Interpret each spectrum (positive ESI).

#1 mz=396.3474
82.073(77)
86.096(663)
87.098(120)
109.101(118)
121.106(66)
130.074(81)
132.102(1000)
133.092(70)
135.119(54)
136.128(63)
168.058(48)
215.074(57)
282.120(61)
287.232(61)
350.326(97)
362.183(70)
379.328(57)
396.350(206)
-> Tentatively the lipid FA 18:1 amide of leucine (C24H45NO3, [M+H]+). This scan alone may not settle the call. Estimated probability 0.54. Retention time: 7.7 min.

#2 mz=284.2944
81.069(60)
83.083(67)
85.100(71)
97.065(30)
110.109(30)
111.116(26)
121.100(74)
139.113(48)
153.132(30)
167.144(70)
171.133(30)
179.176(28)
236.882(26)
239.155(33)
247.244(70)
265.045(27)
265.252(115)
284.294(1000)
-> Ion formula probably C18H38NO+. Retention time: 7.7 min.

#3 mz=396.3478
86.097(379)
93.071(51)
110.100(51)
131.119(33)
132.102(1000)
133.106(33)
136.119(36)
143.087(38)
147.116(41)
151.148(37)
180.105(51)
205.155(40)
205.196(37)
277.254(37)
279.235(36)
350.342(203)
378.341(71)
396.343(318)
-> Mass differences fit CH2O2 to 350.342. Tentatively the lipid FA 18:1 amide of leucine (C24H45NO3, [M+H]+). This scan alone may not settle the call. Estimated probability 0.54. Retention time: 7.7 min.

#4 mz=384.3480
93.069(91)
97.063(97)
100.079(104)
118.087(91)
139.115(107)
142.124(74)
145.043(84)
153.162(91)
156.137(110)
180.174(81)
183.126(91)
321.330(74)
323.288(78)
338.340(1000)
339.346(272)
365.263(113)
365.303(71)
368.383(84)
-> Tentatively 4-hydroxy-1-octadecylpyrrolidine-2-carboxylic acid, CCCCCCCCCCCCCCCCCCN1CC(O)CC1C(=O)O or a related isomer (C23H45NO3, [M+H]+). Estimated probability 0.53. Retention time: 7.7 min.
Chance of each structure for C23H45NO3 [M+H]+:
- 4-hydroxy-1-octadecylpyrrolidine-2-carboxylic acid, CCCCCCCCCCCCCCCCCCN1CC(O)CC1C(=O)O: 0.16
- not listed: 0.84

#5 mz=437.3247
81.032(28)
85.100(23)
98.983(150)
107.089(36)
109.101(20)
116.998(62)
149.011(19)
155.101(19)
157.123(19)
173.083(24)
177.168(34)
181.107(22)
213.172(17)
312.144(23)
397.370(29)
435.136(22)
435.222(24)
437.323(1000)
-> Ion formula probably C24H46NaO5+. This ion alone may not settle the call. Retention time: 7.7 min.

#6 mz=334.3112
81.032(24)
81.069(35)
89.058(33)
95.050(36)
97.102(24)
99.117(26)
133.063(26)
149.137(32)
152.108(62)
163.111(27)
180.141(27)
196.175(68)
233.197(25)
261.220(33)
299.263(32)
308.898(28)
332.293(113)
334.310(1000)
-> Ion formula probably C22H40NO+. Retention time: 7.7 min.

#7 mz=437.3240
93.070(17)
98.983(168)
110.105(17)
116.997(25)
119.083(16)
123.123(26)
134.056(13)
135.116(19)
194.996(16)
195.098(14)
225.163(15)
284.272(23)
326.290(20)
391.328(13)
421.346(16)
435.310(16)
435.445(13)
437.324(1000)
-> Ion formula probably C24H46NaO5+. This ion alone may not settle the call. Estimated probability 0.64. Retention time: 7.8 min.

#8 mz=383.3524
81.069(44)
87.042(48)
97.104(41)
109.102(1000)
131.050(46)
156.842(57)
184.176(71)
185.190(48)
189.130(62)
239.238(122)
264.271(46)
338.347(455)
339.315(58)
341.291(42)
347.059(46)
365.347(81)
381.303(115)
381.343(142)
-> Ion formula probably C24H47O3+. Estimated probability 0.88. Retention time: 7.8 min.
Chance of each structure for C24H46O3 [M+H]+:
- 3-hydroxy-oxacyclopentacosan-2-one, O=C1OCCCCCCCCCCCCCCCCCCCCCCC1O: 0.08
- 4-(oxolan-2-yl)butan-2-yl hexadecanoate, CCCCCCCCCCCCCCCC(=O)OC(C)CCC1CCCO1: 0.07
- not listed: 0.85

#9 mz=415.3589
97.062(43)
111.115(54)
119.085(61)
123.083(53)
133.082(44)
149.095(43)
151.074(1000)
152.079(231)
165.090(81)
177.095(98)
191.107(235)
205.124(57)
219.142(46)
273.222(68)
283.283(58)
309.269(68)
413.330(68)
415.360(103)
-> Ion formula C28H47O2+; adduct and structure open. This scan alone may not settle the call. Estimated probability 0.92. Retention time: 7.8 min.
Chance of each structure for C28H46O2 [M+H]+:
- CC(=CCCC1(C)CCc2cc(O)c(C)c(C)c2O1)CCCC(C)CCCC(C)C: 0.08
- dehydro-gamma-tocopherol, Cc1c(O)cc2c(c1C)OC(C)(CCCC(C)CCCC(C)CCCC(C)C)C=C2: 0.07
- CC(=CCCC(C)CCCC1(C)CCc2cc(O)c(C)c(C)c2O1)CCCC(C)C: 0.07
- CC(C)=CCCC(C)CCCC(C)CCCC1(C)CCc2cc(O)c(C)c(C)c2O1: 0.07
- CC(=CCCC(C)CCCC1(C)CCc2c(C)c(O)cc(C)c2O1)CCCC(C)C: 0.05
- not listed: 0.66

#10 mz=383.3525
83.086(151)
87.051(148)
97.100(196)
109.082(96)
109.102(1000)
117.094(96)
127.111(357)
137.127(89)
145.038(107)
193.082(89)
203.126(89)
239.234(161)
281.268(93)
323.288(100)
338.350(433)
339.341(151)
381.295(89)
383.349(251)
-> Ion formula probably C24H47O3+. Retention time: 7.8 min.

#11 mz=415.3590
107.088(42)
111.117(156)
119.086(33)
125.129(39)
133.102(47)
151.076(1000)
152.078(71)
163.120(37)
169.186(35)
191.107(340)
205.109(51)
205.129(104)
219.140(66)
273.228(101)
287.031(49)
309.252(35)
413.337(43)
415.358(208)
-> Ion formula C28H47O2+; adduct and structure open. This scan alone may not settle the call. Estimated probability 0.93. Retention time: 7.8 min.
Chance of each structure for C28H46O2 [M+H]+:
- CC(=CCCC1(C)CCc2cc(O)c(C)c(C)c2O1)CCCC(C)CCCC(C)C: 0.08
- dehydro-gamma-tocopherol, Cc1c(O)cc2c(c1C)OC(C)(CCCC(C)CCCC(C)CCCC(C)C)C=C2: 0.07
- CC(=CCCC(C)CCCC1(C)CCc2cc(O)c(C)c(C)c2O1)CCCC(C)C: 0.07
- CC(C)=CCCC(C)CCCC(C)CCCC1(C)CCc2cc(O)c(C)c(C)c2O1: 0.07
- CC(=CCCC(C)CCCC1(C)CCc2c(C)c(O)cc(C)c2O1)CCCC(C)C: 0.05
- not listed: 0.66

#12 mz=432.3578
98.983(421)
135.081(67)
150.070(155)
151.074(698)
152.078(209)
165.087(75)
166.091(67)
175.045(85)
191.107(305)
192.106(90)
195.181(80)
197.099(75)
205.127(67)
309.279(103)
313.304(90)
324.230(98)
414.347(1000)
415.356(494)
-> Mass differences fit H2O to 414.347. Ion formula probably C26H46N3O2+. This scan alone may not settle the call. Estimated probability 0.76. Retention time: 7.8 min.

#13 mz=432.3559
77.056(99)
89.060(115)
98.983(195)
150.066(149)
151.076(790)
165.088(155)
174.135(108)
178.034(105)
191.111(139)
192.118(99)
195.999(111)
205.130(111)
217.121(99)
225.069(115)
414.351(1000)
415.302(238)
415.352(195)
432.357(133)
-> Ion formula probably C26H46N3O2+. This scan alone may not settle the call. Retention time: 7.8 min.

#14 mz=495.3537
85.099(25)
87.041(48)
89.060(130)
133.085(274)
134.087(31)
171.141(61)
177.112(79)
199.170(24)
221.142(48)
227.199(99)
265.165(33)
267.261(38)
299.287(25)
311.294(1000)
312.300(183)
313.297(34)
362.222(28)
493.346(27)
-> Ion formula probably C24H52N2O6P+. This scan alone may not settle the call. Estimated probability 0.77. Retention time: 7.9 min.

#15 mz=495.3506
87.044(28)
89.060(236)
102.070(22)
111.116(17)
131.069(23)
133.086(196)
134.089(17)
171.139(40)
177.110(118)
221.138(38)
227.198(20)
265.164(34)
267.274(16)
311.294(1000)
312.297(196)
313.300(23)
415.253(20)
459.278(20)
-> Small ions: 133.086 C6H13O3+, 89.060 C4H9O2+. No confident formula. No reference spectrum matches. Retention time: 7.9 min.

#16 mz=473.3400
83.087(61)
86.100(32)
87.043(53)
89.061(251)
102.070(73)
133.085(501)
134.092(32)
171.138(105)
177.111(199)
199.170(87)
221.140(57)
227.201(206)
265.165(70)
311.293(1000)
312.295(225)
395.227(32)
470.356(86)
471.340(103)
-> Tentatively Phylloquinone, CC(=CCC1=C(C)C(=O)c2ccccc2C1=O)CCCC(C)CCCC(C)CCCC(C)C or a related isomer (C31H46O2, [M+Na]+). This scan alone may not settle the call. Estimated probability 0.52. Retention time: 7.9 min.
Chance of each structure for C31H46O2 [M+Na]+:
- Phylloquinone, CC(=CCC1=C(C)C(=O)c2ccccc2C1=O)CCCC(C)CCCC(C)CCCC(C)C: 0.52
- not listed: 0.48

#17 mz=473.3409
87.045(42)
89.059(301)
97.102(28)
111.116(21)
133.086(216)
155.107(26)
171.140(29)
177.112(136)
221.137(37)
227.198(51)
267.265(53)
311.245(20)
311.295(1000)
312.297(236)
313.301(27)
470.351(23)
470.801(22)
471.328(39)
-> Tentatively Phylloquinone, CC(=CCC1=C(C)C(=O)c2ccccc2C1=O)CCCC(C)CCCC(C)CCCC(C)C or a related isomer (C31H46O2, [M+Na]+). This scan alone may not settle the call. Estimated probability 0.50. Retention time: 7.9 min.
Chance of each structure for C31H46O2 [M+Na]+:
- Phylloquinone, CC(=CCC1=C(C)C(=O)c2ccccc2C1=O)CCCC(C)CCCC(C)CCCC(C)C: 0.50
- not listed: 0.50

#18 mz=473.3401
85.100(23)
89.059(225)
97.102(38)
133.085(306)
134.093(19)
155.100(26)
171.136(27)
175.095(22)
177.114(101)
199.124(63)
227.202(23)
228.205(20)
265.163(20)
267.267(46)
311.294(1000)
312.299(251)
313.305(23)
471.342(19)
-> Tentatively Phylloquinone, CC(=CCC1=C(C)C(=O)c2ccccc2C1=O)CCCC(C)CCCC(C)CCCC(C)C or a related isomer (C31H46O2, [M+Na]+). This scan alone may not settle the call. Estimated probability 0.53. Retention time: 7.9 min.
Chance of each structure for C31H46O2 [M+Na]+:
- Phylloquinone, CC(=CCC1=C(C)C(=O)c2ccccc2C1=O)CCCC(C)CCCC(C)CCCC(C)C: 0.53
- not listed: 0.47

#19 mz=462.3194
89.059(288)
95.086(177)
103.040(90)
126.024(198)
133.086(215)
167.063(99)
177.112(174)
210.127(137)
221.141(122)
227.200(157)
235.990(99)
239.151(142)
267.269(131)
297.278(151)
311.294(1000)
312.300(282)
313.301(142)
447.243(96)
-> Ion formula probably C27H44NO5+. This scan alone may not settle the call. Estimated probability 0.80. Retention time: 7.9 min.
Chance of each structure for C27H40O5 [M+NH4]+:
- Nummularogenin, CC1CCC2(OC1)OC1CC3C4CCC5CC(O)C(=O)CC5(C)C4CC(=O)C3(C)C1C2C: 0.07
- CC1CCC2(OC1)OC1CC3C4CCC5CC(O)CCC5(C)C4C(=O)C(=O)C3(C)C1C2C: 0.06
- Kammogenin, CC1CCC2(OC1)OC1CC3C4CC=C5CC(O)C(O)CC5(C)C4CC(=O)C3(C)C1C2C: 0.05
- CC1COC2(OC3CC4C5CCC6CC(O)CCC6(C)C5CC(=O)C4(C)C3C2C)C(=O)C1: 0.03
- not listed: 0.79

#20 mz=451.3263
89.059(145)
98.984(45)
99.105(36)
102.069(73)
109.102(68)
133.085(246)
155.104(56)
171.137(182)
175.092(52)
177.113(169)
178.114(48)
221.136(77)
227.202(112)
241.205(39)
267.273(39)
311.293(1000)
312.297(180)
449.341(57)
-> Small ions: 109.102 C8H13+, 89.059 C4H9O2+. Tentative formulas, best first: C23H47O8+, score 0.45. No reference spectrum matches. Retention time: 7.9 min.

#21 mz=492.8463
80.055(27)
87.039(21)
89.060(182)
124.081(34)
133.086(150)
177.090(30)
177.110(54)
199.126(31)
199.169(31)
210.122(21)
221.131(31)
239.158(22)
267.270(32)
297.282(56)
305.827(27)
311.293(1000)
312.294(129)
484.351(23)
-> Small ions: 133.086 C6H13O3+, 89.060 C4H9O2+. No confident formula. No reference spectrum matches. Retention time: 7.9 min.

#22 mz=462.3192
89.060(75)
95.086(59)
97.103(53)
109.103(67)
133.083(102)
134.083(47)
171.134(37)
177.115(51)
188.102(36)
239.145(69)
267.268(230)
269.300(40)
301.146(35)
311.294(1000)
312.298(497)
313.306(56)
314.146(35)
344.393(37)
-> Ion formula probably C27H44NO5+. This scan alone may not settle the call. Estimated probability 0.81. Retention time: 7.9 min.
Chance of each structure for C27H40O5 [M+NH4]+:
- Nummularogenin, CC1CCC2(OC1)OC1CC3C4CCC5CC(O)C(=O)CC5(C)C4CC(=O)C3(C)C1C2C: 0.07
- CC1CCC2(OC1)OC1CC3C4CCC5CC(O)CCC5(C)C4C(=O)C(=O)C3(C)C1C2C: 0.06
- Kammogenin, CC1CCC2(OC1)OC1CC3C4CC=C5CC(O)C(O)CC5(C)C4CC(=O)C3(C)C1C2C: 0.05
- CC1COC2(OC3CC4C5CCC6CC(O)CCC6(C)C5CC(=O)C4(C)C3C2C)C(=O)C1: 0.03
- not listed: 0.79

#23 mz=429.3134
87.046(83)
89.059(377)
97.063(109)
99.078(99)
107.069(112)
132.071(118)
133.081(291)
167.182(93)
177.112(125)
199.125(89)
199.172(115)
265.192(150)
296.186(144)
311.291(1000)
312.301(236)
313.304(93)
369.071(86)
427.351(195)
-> Ion formula probably C26H41N2O3+. This scan alone may not settle the call. Much of the strong signal is not assigned to this ion. Retention time: 8.0 min.

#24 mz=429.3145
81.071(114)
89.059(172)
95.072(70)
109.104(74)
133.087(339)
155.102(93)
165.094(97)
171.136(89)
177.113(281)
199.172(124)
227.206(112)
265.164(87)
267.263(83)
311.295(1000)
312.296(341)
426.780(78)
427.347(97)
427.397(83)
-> Small ions: 89.059 C4H9O2+, 81.071 C6H9+. No confident formula. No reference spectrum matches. Retention time: 8.0 min.

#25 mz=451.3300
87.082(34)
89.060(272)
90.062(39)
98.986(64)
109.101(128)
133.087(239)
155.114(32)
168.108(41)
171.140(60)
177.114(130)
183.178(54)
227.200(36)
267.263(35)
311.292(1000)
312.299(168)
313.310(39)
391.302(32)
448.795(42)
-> Small ions: 109.101 C8H13+, 89.060 C4H9O2+. No confident formula. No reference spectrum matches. Retention time: 8.0 min.

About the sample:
Organism or sample type: Homo sapiens
Mass spectrometer: maXis impact HD
Method: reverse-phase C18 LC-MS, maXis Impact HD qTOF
Extract: 90% ethanol-water
Material: stool (fecal swab)
Study: American Gut Phase 1 - Metabolomics
Repository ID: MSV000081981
